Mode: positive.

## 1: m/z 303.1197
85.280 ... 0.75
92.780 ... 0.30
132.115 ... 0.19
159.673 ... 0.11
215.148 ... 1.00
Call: Best ion formula, uncertain: C15H20NaO5+. This scan alone may not settle the call. Some main peaks are unassigned, so the spectrum may be mixed. Retention time: 6.9 min.

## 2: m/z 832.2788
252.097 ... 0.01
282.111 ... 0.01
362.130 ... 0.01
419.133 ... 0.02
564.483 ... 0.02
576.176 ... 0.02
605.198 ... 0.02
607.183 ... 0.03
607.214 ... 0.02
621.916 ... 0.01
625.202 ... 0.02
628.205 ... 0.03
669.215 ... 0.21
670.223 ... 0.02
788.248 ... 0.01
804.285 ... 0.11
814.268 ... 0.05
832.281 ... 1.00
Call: Best ion formula, uncertain: C42H43N5NaO12+. This ion alone may not settle the call. Estimated probability 0.72. Retention time: 7.0 min.

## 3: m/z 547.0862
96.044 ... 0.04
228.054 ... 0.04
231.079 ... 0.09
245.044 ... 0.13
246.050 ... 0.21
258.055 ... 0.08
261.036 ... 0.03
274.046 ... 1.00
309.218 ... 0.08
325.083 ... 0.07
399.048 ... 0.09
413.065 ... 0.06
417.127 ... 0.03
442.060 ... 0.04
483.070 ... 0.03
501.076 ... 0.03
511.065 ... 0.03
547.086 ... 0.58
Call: Fragment formulas: 413.065 C24H13O7+, 245.044 C13H9O5+, 231.079 C17H11O+. Best ion formula, uncertain: C28H19O12+. Estimated probability 0.79. Retention time: 7.0 min.

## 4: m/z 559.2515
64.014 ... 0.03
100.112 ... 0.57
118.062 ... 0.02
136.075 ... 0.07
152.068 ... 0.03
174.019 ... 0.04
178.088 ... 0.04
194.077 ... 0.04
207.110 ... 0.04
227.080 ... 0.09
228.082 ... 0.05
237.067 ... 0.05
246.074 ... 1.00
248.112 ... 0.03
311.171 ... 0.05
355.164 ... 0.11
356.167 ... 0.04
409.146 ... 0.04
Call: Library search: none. Formula: undetermined. Fragments with one fitting formula: 136.075 C8H10NO+, 100.112 C6H14N+. Retention time: 7.1 min.

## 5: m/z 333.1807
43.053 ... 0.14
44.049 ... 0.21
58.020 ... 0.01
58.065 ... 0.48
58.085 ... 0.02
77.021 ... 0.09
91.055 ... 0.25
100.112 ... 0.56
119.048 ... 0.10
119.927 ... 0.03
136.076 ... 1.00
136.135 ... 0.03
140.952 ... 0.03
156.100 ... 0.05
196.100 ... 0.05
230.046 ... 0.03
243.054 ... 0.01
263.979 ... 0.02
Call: Best ion formula, uncertain: C18H25N2O4+. This scan alone may not settle the call. Estimated probability 0.69. Retention time: 7.1 min.

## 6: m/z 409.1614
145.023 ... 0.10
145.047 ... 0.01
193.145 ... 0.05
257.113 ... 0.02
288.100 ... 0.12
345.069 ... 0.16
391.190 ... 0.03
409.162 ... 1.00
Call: Best ion formula, uncertain: C22H26NaO6+. This scan alone may not settle the call. Retention time: 7.2 min.

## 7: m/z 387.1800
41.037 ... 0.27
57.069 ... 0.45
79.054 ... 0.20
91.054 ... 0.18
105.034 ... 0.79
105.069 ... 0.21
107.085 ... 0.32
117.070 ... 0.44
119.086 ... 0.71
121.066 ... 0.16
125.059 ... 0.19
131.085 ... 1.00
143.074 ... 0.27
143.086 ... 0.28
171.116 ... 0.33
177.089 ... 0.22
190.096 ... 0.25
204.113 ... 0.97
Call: Likely formula C22H26O6 ([M+H]+, ion C22H27O6+). Estimated probability 0.75. Retention time: 7.2 min.
Chance of each structure: 0.10 CC1(CO)CCCC2(C)C1C(OC(=O)c1ccccc1)C=C1C(=O)OCC12O as [M+H]+; 0.07 Trichorabdal B, C=C1C(=O)C23CC1CC(O)C2C1(CCCC(C)(COC(C)=O)C1C=O)COC3=O as [M+H-H2O]+; 0.83 none of these

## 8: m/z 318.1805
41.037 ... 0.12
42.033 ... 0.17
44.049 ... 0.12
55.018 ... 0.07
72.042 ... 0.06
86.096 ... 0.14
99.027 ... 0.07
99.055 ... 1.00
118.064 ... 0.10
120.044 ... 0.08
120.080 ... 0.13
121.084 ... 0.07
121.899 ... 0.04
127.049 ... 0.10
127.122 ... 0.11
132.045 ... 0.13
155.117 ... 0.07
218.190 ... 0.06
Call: Main product ions: 127.122 C7H15N2+, 120.080 C8H10N+, 99.055 C4H7N2O+, 86.096 C5H12N+, 44.049 C2H6N+, 42.033 C2H4N+. Best ion formula, uncertain: C17H24N3O3+. Estimated probability 0.64. Retention time: 7.3 min.

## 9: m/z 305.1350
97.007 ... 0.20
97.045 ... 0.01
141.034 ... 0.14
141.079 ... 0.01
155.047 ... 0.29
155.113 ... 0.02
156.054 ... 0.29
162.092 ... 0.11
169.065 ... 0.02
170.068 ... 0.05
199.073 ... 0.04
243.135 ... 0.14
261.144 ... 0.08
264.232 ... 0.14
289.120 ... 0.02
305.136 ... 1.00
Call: Best ion formula, uncertain: C15H22NaO5+. This scan alone may not settle the call. Estimated probability 0.78. Retention time: 7.4 min.

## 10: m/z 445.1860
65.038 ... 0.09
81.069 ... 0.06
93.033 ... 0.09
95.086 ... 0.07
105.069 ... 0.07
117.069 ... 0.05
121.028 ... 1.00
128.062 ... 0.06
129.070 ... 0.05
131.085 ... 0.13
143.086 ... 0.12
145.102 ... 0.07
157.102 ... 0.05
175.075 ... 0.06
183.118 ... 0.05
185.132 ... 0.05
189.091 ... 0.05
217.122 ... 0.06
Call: Likely formula C24H28O8 ([M+H]+, ion C24H29O8+). This scan alone may not settle the call. Estimated probability 0.72. Retention time: 7.5 min.
Chance of each structure for C24H28O8 [M+H]+: 0.20 14-Deacetyl astellolide B, CC(=O)OCC12CCCC(C)(CO)C1C(OC(=O)c1ccc(O)cc1)CC1=C2COC1=O; 0.16 Astellolide G, CC(=O)OCC1(C)CCCC2(CO)C3=C(CC(OC(=O)c4ccc(O)cc4)C12)C(=O)OC3; 0.64 none of these

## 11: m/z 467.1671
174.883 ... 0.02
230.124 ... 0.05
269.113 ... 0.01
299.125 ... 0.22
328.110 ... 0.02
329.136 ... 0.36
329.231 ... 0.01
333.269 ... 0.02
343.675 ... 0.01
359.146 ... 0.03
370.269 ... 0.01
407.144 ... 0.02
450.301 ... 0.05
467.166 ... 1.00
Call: Fragments: 407.144 C22H24NaO6+, 299.125 C16H20NaO4+. Best ion formula, uncertain: C24H28NaO8+. Estimated probability 0.87. Retention time: 7.5 min.

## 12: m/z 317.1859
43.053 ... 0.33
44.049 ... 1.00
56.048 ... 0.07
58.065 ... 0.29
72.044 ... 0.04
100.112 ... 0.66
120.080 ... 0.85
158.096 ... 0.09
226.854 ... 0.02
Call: Best ion formula, uncertain: C18H25N2O3+. This scan alone may not settle the call. Estimated probability 0.69. Retention time: 7.8 min.
Chance of each structure for C18H26N2O4 [M+H-H2O]+: 0.22 Simplicilliumtide H, CCC(C)C(NC(C)=O)C(=O)N(C)C(Cc1ccccc1)C(=O)O; 0.03 CC(=O)NC(CC(C)C)C(=O)N(C)C(Cc1ccccc1)C(=O)O (in silico); 0.75 none of these

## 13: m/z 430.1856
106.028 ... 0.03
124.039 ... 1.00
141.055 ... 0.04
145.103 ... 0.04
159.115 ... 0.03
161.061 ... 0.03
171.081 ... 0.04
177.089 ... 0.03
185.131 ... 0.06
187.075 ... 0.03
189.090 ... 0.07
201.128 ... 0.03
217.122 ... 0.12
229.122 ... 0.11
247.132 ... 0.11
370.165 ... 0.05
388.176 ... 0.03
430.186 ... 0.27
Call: Assigned ions: 247.132 C15H19O3+, 229.122 C15H17O2+, 217.122 C14H17O2+, 189.090 C12H13O2+, 185.131 C14H17+, 124.039 C6H6NO2+. Likely formula C23H27NO7 ([M+H]+, ion C23H28NO7+). Estimated probability 0.81. Retention time: 8.0 min.

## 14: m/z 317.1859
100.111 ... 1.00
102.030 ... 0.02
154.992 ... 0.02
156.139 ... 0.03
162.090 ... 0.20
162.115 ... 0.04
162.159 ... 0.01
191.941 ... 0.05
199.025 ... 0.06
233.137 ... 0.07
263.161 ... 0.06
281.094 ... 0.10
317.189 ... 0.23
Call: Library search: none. Formula candidates: C18H25N2O3+ (56% of fragment height). Fragments with one fitting formula: 100.111 C6H14N+. Retention time: 8.3 min.

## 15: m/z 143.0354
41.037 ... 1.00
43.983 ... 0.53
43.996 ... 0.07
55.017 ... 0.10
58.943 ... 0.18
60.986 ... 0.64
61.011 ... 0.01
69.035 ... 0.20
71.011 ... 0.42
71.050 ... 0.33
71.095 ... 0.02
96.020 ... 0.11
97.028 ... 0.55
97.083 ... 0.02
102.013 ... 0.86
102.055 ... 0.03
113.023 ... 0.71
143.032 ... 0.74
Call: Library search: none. Formula: undetermined. Losses from the precursor: C2H2O3 to 69.035. Fragments with one fitting formula: 113.023 C5H5O3+, 55.017 C3H3O+. Retention time: 8.3 min.

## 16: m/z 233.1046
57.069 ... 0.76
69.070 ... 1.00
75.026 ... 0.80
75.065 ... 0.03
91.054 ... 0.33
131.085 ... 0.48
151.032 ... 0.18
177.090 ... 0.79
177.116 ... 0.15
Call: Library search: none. Formula: undetermined. Fragments with one fitting formula: 131.085 C10H11+, 91.054 C7H7+, 69.070 C5H9+, 57.069 C4H9+. Retention time: 8.4 min.

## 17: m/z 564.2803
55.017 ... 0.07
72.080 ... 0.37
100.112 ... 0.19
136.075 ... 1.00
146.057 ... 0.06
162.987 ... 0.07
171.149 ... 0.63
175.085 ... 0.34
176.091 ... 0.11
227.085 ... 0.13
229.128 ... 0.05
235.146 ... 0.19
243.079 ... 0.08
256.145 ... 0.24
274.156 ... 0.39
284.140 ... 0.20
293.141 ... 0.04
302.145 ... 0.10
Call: Main product ions: 171.149 C9H19N2O+, 136.075 C8H10NO+, 72.080 C4H10N+. Best ion formula, uncertain: C30H38N5O6+. Estimated probability 0.74. Retention time: 8.4 min.

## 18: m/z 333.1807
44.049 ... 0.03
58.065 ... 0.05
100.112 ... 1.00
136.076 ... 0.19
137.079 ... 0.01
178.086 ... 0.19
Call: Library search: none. Formula candidates: C18H25N2O4+ (95% of fragment height). The first would be C18H24N2O4 as [M+H]+. Fragments with one fitting formula: 136.076 C8H10NO+, 100.112 C6H14N+. Retention time: 8.5 min.

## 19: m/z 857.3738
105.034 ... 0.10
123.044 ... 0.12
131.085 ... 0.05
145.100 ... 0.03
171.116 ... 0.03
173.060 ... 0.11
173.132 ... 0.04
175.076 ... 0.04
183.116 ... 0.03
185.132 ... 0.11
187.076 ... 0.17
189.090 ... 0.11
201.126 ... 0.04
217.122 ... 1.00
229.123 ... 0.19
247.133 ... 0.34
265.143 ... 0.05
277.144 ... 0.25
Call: Likely formula C24H28O7 ([2M+H]+, ion C48H57O14+). This ion alone may not settle the call. Estimated probability 0.77. Retention time: 8.6 min.

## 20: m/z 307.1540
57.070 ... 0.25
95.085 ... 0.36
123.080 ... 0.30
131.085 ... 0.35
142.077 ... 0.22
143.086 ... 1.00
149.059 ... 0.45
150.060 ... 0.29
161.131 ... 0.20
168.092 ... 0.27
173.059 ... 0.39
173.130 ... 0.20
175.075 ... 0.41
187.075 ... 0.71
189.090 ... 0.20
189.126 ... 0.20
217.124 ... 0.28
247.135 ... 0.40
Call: Assigned ions: 187.075 C12H11O2+, 149.059 C9H9O2+. Composition C17H23O5+; not identified further. Estimated probability 0.97. Retention time: 8.7 min.

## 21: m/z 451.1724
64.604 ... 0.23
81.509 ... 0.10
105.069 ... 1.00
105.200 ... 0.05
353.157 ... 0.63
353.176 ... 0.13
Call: Likely formula C24H28O7 ([M+Na]+, ion C24H28NaO7+). This ion alone may not settle the call. Estimated probability 0.87. Retention time: 8.7 min.

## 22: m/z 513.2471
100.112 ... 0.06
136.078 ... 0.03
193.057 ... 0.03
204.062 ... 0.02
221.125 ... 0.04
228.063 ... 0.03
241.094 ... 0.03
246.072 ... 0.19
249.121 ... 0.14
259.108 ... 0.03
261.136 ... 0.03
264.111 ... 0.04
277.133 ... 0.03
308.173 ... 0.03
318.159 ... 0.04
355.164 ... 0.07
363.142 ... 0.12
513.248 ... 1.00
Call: Best ion formula, uncertain: C28H34N4NaO4+. This ion alone may not settle the call. Estimated probability 0.74. Retention time: 9.0 min.

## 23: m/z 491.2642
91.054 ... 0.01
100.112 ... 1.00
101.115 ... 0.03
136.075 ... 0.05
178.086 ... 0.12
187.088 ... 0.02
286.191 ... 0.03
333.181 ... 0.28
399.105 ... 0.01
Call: Peaks explained: 333.181 C18H25N2O4+, 178.086 C10H12NO2+, 136.075 C8H10NO+, 100.112 C6H14N+. Best ion formula, uncertain: C28H35N4O4+. Estimated probability 0.82. Retention time: 9.0 min.

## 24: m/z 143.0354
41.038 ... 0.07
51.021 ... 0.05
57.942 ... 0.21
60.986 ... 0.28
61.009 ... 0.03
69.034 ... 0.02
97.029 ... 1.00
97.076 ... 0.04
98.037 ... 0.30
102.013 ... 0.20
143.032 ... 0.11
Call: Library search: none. Formula: undetermined. Losses from the precursor: CH2O2 to 97.029. Fragments with one fitting formula: 41.038 C3H5+. Retention time: 9.2 min.

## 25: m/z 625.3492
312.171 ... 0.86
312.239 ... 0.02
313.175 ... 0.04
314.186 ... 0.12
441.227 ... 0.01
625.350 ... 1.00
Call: Composition C36H45N6O4+; not identified further. Likely class: Indoles and derivatives. This scan alone may not settle the call. Estimated probability 0.96. Retention time: 9.7 min.

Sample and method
Organism or sample type: Aspergillus section Flavi
Acquired on: Agilent Quadrupole Time-of-Flight LC/MS
This injection: material: agar culture plugs; time: 7 days; medium: Czapek yeast agar (CYA); extract: isopropanol:ethyl acetate (1:3) with 1% formic acid
Project: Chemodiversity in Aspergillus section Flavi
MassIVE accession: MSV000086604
